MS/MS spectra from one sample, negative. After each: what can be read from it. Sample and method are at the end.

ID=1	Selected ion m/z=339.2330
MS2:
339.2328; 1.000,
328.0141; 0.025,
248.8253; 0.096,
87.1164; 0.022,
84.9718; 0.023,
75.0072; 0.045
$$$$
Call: Composition C23H31O2-; not identified further. A better scan would help confirm this. Elutes at 356 s. Collision energy 21.5.

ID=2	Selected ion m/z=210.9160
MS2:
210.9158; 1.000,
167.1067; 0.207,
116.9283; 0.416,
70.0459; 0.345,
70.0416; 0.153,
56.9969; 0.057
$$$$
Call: Reads as inorganic or metal-containing ion. A better scan would help confirm this. Confidence 0.78. Elutes at 356 s. Collision energy 21.5.

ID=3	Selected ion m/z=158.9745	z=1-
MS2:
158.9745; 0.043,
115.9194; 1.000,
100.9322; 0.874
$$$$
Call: Reads as inorganic or metal-containing ion. Confidence 0.80. Elutes at 356 s. Collision energy 21.5.

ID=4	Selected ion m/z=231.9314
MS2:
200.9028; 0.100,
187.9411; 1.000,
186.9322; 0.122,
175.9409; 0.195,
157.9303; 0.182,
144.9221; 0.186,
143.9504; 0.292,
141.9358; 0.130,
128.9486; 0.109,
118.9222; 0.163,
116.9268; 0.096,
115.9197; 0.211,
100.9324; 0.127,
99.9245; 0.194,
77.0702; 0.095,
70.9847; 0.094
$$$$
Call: Reads as inorganic or metal-containing ion. Confidence 0.80. Elutes at 357 s. Collision energy 21.5.

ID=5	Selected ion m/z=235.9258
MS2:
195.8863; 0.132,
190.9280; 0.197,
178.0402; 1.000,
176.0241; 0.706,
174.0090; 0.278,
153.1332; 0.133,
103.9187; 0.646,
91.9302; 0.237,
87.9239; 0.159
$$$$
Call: Reads as inorganic or metal-containing ion. A better scan would help confirm this. Confidence 0.78. Elutes at 355 s. Collision energy 21.5.

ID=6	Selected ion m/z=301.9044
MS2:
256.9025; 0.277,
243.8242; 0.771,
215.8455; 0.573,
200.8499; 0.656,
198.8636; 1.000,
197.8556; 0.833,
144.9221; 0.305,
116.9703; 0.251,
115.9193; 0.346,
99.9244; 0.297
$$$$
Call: Reads as inorganic or metal-containing ion. Confidence 0.80. Elutes at 357 s. Collision energy 21.5.

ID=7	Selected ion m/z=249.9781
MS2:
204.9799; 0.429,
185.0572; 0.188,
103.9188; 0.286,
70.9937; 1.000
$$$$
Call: Reads as inorganic or metal-containing ion. A better scan would help confirm this. Confidence 0.78. The spectrum may be mixed. Elutes at 356 s. Collision energy 21.5.

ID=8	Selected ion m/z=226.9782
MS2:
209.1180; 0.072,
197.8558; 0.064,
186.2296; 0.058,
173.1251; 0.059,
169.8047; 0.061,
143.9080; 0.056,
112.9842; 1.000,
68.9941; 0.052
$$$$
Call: Reads as inorganic or metal-containing ion. A better scan would help confirm this. Confidence 0.78. Elutes at 356 s. Collision energy 21.5.

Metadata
Species: Solanum lycopersicum
Mass spectrometer: Thermo Q Exactive Plus Orbitrap
Preparation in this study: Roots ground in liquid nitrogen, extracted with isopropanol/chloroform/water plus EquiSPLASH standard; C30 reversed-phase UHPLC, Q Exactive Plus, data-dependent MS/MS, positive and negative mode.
Strain: Moneymaker
Treatment: hypoxia (48 h waterlogging)
Method: C30 reversed phase, negative mode
Extract: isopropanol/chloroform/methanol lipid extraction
Material: roots
Title: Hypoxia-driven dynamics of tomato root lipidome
